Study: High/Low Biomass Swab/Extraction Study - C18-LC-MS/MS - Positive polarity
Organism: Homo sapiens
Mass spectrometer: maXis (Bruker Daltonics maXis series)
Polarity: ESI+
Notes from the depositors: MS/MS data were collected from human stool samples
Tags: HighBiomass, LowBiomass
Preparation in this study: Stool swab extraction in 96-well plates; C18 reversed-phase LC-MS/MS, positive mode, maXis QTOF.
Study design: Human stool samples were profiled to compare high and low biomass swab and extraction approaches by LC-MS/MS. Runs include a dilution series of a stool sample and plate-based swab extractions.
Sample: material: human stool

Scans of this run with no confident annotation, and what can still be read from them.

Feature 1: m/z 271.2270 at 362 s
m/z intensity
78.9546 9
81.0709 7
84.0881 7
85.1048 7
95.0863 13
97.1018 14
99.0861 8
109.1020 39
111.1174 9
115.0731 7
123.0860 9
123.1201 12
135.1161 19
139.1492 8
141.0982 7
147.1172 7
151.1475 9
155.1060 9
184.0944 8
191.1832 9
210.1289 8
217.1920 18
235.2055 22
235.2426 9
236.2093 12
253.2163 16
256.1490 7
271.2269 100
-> Composition C16H31O3+; not identified further.

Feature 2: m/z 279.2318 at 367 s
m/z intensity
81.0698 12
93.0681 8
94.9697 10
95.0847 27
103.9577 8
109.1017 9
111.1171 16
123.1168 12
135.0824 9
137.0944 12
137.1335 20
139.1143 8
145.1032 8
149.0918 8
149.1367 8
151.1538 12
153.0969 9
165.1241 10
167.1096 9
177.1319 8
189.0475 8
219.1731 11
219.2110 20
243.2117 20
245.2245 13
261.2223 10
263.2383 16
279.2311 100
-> Composition C18H31O2+; not identified further.

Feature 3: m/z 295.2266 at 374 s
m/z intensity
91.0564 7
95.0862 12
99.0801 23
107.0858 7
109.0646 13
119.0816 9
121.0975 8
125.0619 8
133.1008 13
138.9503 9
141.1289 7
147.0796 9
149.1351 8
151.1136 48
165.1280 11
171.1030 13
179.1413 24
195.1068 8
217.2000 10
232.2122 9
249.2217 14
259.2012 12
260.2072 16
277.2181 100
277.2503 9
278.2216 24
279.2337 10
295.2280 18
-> Ion C18H31O3+, likely [M+H]+ of C18H30O3; structure open. (p = 0.71).
Peak formulas, by exact mass: 295.2280 C18H31O3+ precursor; 277.2181 C18H29O2+ (H2O lost); 249.2217 C17H29O+ (CH2O2 lost); 171.1030 C9H15O3+; 165.1280 C11H17O+; 147.0796 C10H11O+; 141.1289 C9H17O+; 133.1008 C10H13+; 109.0646 C7H9O+; 107.0858 C8H11+; 99.0801 C6H11O+; 95.0862 C7H11+

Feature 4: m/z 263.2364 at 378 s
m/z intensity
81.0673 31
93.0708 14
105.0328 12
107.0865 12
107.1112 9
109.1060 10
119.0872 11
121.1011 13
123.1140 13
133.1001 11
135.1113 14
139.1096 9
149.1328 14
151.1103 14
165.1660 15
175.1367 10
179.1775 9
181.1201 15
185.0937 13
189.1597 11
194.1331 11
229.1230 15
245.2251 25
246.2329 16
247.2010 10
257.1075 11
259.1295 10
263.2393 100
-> Composition C18H31O+; not identified further.

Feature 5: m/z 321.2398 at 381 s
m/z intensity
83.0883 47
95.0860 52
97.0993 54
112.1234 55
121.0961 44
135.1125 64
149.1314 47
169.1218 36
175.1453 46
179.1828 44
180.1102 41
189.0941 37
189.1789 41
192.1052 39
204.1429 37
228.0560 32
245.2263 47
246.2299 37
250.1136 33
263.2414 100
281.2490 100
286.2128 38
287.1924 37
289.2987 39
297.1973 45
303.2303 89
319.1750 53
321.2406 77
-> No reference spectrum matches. No formula scored well. Losses from the precursor: H2O to 303.2303. By mass alone: 121.0961 C4H13N2O2+, 95.0860 C7H11+.

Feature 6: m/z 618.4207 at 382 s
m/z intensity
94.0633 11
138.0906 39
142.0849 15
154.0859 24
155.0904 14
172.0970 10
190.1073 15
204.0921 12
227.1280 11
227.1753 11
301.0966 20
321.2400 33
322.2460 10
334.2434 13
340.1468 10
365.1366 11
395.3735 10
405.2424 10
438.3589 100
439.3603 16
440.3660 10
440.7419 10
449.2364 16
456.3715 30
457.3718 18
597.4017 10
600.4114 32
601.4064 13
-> Tentatively the lipid HexCer 26:2;O4 (C32H59NO10, [M+H]+). (p = 0.57).
Peak formulas, by exact mass: 600.4114 C32H58NO9+ (H2O lost); 457.3718 C30H49O3+; 456.3715 C26H50NO5+; 449.2364 C21H37O10+; 438.3589 C26H48NO4+; 321.2400 C20H33O3+; 227.1280 C12H19O4+; 190.1073 C8H16NO4+; 172.0970 C8H14NO3+; 154.0859 C8H12NO2+; 142.0849 C7H12NO2+; 138.0906 C8H12NO+

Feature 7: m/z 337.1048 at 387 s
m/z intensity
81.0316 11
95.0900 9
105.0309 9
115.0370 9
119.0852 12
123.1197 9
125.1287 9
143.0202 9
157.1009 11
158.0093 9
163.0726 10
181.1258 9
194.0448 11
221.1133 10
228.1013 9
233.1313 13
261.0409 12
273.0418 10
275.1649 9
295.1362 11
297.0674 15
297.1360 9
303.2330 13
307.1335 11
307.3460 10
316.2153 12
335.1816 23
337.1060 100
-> Tentative composition C18H18NaO5+. Another ion of the same compound would help confirm this.

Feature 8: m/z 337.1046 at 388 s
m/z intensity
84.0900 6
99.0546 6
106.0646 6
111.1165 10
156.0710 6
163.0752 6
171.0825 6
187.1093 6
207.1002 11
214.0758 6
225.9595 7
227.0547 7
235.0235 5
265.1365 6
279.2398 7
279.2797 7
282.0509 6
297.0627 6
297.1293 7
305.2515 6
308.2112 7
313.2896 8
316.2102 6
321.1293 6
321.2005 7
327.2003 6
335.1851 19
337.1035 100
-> Tentative composition C18H18NaO5+. Another ion of the same compound would help confirm this.

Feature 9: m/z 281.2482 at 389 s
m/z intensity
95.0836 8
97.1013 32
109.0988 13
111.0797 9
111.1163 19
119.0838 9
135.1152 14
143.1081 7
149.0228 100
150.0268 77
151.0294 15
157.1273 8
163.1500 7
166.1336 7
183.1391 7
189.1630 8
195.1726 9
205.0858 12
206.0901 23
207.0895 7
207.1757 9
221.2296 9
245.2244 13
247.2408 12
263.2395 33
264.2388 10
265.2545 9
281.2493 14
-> Tentative composition C18H33O2+. Much of the strong signal is not assigned to this ion.

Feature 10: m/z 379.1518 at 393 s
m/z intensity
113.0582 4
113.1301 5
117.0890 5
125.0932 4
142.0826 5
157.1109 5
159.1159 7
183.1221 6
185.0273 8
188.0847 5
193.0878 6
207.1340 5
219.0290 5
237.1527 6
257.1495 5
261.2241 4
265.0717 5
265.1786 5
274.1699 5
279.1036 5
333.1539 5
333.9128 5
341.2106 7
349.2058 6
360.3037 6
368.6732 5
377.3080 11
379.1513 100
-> Composition C21H24NaO5+; not identified further. Another ion of the same compound would help confirm this.

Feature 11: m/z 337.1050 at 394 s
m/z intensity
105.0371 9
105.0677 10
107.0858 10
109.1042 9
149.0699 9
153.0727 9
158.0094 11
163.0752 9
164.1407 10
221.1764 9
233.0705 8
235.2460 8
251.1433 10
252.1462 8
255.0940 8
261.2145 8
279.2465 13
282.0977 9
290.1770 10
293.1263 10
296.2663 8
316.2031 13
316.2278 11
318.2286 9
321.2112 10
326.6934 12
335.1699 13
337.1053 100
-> Tentative composition C18H18NaO5+. Another ion of the same compound would help confirm this.

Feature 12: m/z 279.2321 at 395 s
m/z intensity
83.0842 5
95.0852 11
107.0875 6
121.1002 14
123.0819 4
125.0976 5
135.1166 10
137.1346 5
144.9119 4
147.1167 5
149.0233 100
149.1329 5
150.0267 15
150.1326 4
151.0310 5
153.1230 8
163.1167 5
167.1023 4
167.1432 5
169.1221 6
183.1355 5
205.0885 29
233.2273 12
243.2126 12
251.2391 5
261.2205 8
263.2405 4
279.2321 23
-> Tentative composition C18H31O2+. Much of the strong signal is not assigned to this ion.

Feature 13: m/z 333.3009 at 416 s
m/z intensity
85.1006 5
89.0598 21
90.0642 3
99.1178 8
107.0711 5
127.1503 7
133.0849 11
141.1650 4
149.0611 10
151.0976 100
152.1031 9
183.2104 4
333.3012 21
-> Tentatively 2-[2-(2-tridecoxyethoxy)ethoxy]ethanol, CCCCCCCCCCCCCOCCOCCOCCO or a related isomer (C19H40O4, [M+H]+). Likely class: Organooxygen compounds. (p = 0.51).
Peak formulas, by exact mass: 333.3012 C19H41O4+ precursor; 151.0976 C6H15O4+; 107.0711 C4H11O3+; 99.1178 C7H15+; 85.1006 C6H13+
Structure candidates for C19H40O4 [M+H]+, most likely first: 2-[2-(2-tridecoxyethoxy)ethoxy]ethanol, CCCCCCCCCCCCCOCCOCCOCCO: 0.41; something else: 0.59

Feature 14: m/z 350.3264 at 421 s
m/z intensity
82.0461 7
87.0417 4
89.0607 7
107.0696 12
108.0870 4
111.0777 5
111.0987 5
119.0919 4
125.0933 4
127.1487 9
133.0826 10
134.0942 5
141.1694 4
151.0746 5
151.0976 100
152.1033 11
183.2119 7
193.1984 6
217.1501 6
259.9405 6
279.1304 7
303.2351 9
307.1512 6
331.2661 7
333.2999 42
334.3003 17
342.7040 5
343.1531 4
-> Tentatively 2-[2-(2-tridecoxyethoxy)ethoxy]ethanol, CCCCCCCCCCCCCOCCOCCOCCO or a related isomer (C19H40O4, [M+NH4]+). (p = 0.69).
Peak formulas, by exact mass: 333.2999 C19H41O4+ (NH3 lost); 183.2119 C13H27+; 151.0976 C6H15O4+; 127.1487 C9H19+; 107.0696 C4H11O3+
Structure candidates for C19H40O4 [M+NH4]+, most likely first: 2-[2-(2-tridecoxyethoxy)ethoxy]ethanol, CCCCCCCCCCCCCOCCOCCOCCO: 0.69; something else: 0.31

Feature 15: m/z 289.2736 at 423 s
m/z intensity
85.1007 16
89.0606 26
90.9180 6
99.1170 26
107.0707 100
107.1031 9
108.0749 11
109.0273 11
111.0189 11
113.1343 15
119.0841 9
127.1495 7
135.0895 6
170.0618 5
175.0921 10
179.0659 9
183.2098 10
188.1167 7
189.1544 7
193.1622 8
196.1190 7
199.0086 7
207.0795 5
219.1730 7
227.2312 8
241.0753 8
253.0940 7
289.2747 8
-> Tentative composition C17H37O3+. A better scan would help confirm this. (p = 0.80).
Peak formulas, by exact mass: 289.2747 C17H37O3+ precursor; 183.2098 C13H27+; 127.1495 C9H19+; 107.0707 C4H11O3+; 99.1170 C7H15+; 85.1007 C6H13+

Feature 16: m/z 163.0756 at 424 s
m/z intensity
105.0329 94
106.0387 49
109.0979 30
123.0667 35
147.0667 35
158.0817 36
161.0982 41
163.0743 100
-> Ion C10H11O2+, likely [M+H]+ of C10H10O2; structure open. Much of the strong signal is not assigned to this ion.

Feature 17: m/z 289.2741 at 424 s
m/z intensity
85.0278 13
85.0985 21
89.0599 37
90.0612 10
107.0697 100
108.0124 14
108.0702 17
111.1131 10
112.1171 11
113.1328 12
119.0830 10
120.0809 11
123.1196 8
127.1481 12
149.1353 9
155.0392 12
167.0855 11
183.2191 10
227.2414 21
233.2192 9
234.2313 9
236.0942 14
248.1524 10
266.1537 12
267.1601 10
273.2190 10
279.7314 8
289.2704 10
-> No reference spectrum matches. No formula scored well. By mass alone: 127.1481 C9H19+, 113.1328 C8H17+, 107.0697 C4H11O3+, 89.0599 C4H9O2+.

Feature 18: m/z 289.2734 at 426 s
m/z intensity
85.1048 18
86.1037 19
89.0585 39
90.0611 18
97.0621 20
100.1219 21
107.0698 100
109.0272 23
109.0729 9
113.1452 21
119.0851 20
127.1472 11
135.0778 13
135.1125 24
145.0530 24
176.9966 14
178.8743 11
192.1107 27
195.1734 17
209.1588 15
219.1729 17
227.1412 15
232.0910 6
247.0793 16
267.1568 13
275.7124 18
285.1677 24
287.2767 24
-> Tentative composition C17H37O3+. A better scan would help confirm this. Much of the strong signal is not assigned to this ion.

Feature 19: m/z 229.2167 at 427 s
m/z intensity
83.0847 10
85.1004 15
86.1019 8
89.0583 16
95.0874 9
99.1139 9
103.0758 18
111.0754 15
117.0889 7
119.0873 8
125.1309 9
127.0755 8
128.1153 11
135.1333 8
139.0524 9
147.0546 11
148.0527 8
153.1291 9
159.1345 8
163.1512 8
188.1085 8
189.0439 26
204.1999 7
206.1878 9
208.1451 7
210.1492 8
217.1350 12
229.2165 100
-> Tentative composition C14H29O2+.
